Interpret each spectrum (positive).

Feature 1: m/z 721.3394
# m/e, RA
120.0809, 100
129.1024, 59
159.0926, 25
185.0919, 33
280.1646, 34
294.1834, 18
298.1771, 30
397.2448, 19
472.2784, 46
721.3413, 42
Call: Fragments with one fitting formula: 129.1024 C6H13N2O+, 120.0809 C8H10N+. Possible markers: 120.0809 (phenylalanine immonium). No formula scored well. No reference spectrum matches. Eluted at 3.7 min.

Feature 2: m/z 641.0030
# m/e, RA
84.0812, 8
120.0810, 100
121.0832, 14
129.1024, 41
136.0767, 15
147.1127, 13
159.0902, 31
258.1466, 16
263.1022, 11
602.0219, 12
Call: Fragments with one fitting formula: 147.1127 C6H15N2O2+, 129.1024 C6H13N2O+, 120.0810 C8H10N+, 84.0812 C5H10N+. Possible markers: 120.0810 (phenylalanine immonium). No formula scored well. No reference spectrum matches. Eluted at 3.9 min.

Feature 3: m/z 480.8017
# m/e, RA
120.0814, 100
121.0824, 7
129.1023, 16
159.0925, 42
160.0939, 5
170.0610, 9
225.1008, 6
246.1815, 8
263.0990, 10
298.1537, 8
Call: Fragments with one fitting formula: 159.0925 C10H11N2+, 129.1023 C6H13N2O+, 120.0814 C8H10N+. Possible markers: 159.0925 (tryptophan immonium), 120.0814 (phenylalanine immonium). No formula scored well. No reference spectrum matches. Eluted at 3.9 min.

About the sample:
Organism: Mus musculus
Mass spectrometer: impact
Method: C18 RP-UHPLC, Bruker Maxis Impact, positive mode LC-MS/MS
